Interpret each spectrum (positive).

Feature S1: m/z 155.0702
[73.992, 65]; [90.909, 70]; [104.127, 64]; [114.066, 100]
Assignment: Best ion formula, uncertain: C8H11O3+. Much of the strong signal is not assigned to this ion. tR 657 s. CE 40.

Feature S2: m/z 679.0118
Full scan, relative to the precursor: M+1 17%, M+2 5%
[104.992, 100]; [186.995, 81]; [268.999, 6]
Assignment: Probably not a sample metabolite as such: salt cluster ion, C16H24O16Na9+. Estimated probability 0.62. tR 676 s. CE 40.

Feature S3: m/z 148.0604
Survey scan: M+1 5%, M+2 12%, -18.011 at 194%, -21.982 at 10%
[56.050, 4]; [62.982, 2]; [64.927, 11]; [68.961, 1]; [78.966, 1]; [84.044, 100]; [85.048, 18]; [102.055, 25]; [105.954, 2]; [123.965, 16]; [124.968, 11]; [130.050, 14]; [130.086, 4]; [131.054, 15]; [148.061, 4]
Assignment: [M+H]+ of C5H9NO4; probably glutamic acid, NC(CCC(=O)O)C(=O)O or a near isomer. Estimated probability 0.70. tR 754 s. CE 40.
Fragment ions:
- 84.044 C4H6NO+ loss of CH2O2 + H2O
- 102.055 C4H8NO2+ loss of CH2O2
- 130.050 C5H8NO3+ loss of H2O
- 148.061 C5H10NO4+ (precursor)
Candidates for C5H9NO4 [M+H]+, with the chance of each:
- glutamic acid, NC(CCC(=O)O)C(=O)O: 0.46
- not listed: 0.54

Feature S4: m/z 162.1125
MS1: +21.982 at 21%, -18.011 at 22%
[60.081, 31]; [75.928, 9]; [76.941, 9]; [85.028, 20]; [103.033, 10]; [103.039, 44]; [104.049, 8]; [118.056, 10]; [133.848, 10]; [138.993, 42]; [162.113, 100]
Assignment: The ion is C7H16NO3+. A better scan would help confirm this. tR 759 s. CE 40.

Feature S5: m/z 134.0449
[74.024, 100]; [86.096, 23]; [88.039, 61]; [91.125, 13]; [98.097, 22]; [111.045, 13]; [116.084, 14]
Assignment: [M+H]+ of C4H7NO4; best candidate, uncertain: Aspartic acid, NC(CC(=O)O)C(=O)O. Class: Carboxylic acids and derivatives. A better scan would help confirm this. Estimated probability 0.59. The spectrum may be mixed. tR 771 s. CE 40.
Fragment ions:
- 74.024 C2H4NO2+ loss of C2H4O2
- 88.039 C3H6NO2+ loss of CH2O2
Candidates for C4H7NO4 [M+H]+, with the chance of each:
- Aspartic acid, NC(CC(=O)O)C(=O)O: 0.59
- not listed: 0.41

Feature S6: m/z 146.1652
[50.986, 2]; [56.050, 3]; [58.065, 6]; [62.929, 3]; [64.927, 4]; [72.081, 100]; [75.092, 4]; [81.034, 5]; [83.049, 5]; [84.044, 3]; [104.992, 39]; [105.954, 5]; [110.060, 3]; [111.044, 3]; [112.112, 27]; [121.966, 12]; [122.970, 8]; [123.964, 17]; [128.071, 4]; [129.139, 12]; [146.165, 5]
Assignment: [M+H]+ of C7H19N3; probably spermidine, NCCCCNCCCN or a near isomer. Estimated probability 0.90. The spectrum may be mixed. tR 773 s. CE 40.
Fragment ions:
- 58.065 C3H8N+ loss of C4H12N2
- 72.081 C4H10N+ loss of C3H10N2
- 129.139 C7H17N2+ loss of NH3
- 146.165 C7H20N3+ (precursor)
Candidates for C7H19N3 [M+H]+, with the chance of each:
- spermidine, NCCCCNCCCN: 0.45
- not listed: 0.55

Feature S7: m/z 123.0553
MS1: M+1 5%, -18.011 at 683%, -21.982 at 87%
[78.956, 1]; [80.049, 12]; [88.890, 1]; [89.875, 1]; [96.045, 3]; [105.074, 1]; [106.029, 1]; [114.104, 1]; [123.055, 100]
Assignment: Tentatively Nicotinamide, NC(=O)c1cccnc1 or a related isomer (C6H6N2O, [M+H]+). Estimated probability 0.69. tR 788 s. CE 40.
Fragment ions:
- 80.049 C5H6N+ loss of HNCO
- 96.045 C5H6NO+ loss of HCN
- 106.029 C6H4NO+ loss of NH3
- 123.055 C6H7N2O+ (precursor)
Candidates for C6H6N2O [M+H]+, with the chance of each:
- Nicotinamide, NC(=O)c1cccnc1: 0.45
- not listed: 0.55

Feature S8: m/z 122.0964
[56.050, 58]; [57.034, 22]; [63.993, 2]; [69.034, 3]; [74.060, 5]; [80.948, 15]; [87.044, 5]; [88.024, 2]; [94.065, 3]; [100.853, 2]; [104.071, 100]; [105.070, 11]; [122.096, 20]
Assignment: The ion is C8H12N+. The spectrum may be mixed. tR 806 s. CE 40.

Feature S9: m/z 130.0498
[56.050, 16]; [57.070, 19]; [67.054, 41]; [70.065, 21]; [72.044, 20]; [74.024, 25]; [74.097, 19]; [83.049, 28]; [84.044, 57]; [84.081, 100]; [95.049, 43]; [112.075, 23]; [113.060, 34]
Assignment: Best ion formula, uncertain: C5H8NO3+. A better scan would help confirm this. The spectrum may be mixed. tR 818 s. CE 40.

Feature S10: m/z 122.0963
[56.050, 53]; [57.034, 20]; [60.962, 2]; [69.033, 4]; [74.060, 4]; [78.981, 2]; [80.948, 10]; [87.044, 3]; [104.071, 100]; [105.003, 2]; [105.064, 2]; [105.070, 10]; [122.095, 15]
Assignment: The ion is C8H12N+. The spectrum may be mixed. tR 839 s. CE 40.

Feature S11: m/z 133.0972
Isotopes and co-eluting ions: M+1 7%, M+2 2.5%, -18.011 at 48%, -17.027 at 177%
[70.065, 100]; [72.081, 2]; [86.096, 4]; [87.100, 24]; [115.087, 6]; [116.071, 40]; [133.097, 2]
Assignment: Likely Ornithine, NCCCC(N)C(=O)O (C5H12N2O2, [M+H]+). Class: Carboxylic acids and derivatives. Estimated probability 0.82. tR 903 s. CE 40.
Fragment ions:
- 70.065 C4H8N+ loss of CH5NO2
- 115.087 C5H11N2O+ loss of H2O
- 116.071 C5H10NO2+ loss of NH3
- 133.097 C5H13N2O2+ (precursor)
Candidates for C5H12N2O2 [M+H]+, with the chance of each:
- Ornithine, NCCCC(N)C(=O)O: 0.82
- not listed: 0.18

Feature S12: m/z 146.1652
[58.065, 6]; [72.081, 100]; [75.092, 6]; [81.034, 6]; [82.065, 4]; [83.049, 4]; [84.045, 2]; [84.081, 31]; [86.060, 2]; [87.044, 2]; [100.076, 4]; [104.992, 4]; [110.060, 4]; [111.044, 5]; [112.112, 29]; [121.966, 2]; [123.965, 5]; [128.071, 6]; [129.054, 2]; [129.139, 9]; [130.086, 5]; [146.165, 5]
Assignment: Likely spermidine, NCCCCNCCCN (C7H19N3, [M+H]+). A better scan would help confirm this. Estimated probability 0.89. The spectrum may be mixed. tR 906 s. CE 40.
Fragment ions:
- 58.065 C3H8N+ loss of C4H12N2
- 72.081 C4H10N+ from *CCCCN
- 75.092 C3H11N2+ loss of C4H9N
- 129.139 C7H17N2+ loss of NH3
- 146.165 C7H20N3+ (precursor)
Candidates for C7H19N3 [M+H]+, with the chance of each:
- spermidine, NCCCCNCCCN: 0.89
- not listed: 0.11

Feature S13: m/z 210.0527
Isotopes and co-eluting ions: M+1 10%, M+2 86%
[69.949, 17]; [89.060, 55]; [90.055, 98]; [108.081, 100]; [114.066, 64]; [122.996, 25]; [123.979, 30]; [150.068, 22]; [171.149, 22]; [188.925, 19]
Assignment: Low-mass fragments fit 114.066 C4H8N3O+, 90.055 C3H8NO2+, 89.060 C4H9O2+. Commonly read as 89.060 (polyethylene glycol unit), though other structures fit. tR 948 s. CE 40.

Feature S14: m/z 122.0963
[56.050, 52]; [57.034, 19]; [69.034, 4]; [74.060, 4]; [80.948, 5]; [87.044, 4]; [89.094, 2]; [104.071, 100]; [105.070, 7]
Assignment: The ion is C8H12N+. The spectrum may be mixed. tR 961 s. CE 40.

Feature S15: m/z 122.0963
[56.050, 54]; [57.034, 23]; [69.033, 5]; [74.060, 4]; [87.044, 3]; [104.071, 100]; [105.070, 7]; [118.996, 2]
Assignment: The ion is C8H12N+. The spectrum may be mixed. tR 998 s. CE 40.

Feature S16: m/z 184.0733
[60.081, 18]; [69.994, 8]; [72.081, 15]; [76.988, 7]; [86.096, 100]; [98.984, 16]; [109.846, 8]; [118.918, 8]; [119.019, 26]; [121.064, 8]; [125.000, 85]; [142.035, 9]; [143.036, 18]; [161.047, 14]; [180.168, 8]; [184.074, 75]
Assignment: The ion is C5H15NO4P+. A better scan would help confirm this. Estimated probability 0.98. The spectrum may be mixed. tR 1005 s. CE 40.
Fragment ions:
- 60.081 C3H10N+
- 72.081 C4H10N+
- 86.096 C5H12N+ loss of H3PO4
- 98.984 H4O4P+ loss of C5H11N
- 125.000 C2H6O4P+ loss of C3H9N
- 184.074 C5H15NO4P+ (precursor)

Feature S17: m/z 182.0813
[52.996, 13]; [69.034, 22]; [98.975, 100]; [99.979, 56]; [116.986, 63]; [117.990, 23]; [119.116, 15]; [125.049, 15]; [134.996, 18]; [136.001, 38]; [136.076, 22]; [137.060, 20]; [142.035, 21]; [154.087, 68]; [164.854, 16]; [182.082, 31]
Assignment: Best ion formula, uncertain: C9H12NO3+. Much of the strong signal is not assigned to this ion. The spectrum may be mixed. tR 1007 s. CE 40.

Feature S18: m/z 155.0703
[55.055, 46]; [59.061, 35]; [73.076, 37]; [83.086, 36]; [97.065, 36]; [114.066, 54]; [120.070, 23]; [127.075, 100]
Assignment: Best ion formula, uncertain: C8H11O3+. Estimated probability 0.81. The spectrum may be mixed. tR 1026 s. CE 40.
Fragment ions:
- 55.055 C4H7+
- 83.086 C6H11+ loss of C2O3
- 97.065 C6H9O+ loss of C2H2O2
- 127.075 C7H11O2+ loss of CO

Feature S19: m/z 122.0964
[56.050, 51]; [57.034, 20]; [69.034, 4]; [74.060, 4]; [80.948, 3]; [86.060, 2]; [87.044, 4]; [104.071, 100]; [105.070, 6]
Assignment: The ion is C8H12N+. The spectrum may be mixed. tR 1047 s. CE 40.

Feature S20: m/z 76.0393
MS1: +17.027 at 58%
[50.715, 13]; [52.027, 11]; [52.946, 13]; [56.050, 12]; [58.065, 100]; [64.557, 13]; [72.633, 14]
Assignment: The ion is C2H6NO2+. Much of the strong signal is not assigned to this ion. tR 1051 s. CE 40.

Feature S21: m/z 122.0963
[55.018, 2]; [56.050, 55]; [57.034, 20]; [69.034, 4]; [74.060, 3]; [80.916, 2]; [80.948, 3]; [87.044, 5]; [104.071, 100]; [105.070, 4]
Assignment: The ion is C8H12N+. The spectrum may be mixed. tR 1084 s. CE 40.

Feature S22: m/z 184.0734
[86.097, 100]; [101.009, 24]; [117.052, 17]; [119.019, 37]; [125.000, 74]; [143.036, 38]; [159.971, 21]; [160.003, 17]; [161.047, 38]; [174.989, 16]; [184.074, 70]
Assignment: The ion is C5H15NO4P+. The spectrum may be mixed. tR 1108 s. CE 40.

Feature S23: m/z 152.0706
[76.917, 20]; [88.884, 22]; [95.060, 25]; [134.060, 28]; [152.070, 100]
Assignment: C8H10NO2+; most likely C8H9NO2 as [M+H]+. No structure assigned. The spectrum may be mixed. tR 1129 s. CE 40.

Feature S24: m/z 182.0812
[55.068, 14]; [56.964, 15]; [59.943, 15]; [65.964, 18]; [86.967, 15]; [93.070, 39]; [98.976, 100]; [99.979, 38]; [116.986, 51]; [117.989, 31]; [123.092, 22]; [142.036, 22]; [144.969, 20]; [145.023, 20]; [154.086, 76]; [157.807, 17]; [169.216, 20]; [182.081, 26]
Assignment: Best ion formula, uncertain: C9H12NO3+. Much of the strong signal is not assigned to this ion. The spectrum may be mixed. tR 1132 s. CE 40.

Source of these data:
Sample origin: Mus musculus
Acquired on: Thermo Q Exactive Plus Orbitrap
Material: bone marrow-derived macrophages
Treatment: untreated
Genotype: ApoE knockout
Sample: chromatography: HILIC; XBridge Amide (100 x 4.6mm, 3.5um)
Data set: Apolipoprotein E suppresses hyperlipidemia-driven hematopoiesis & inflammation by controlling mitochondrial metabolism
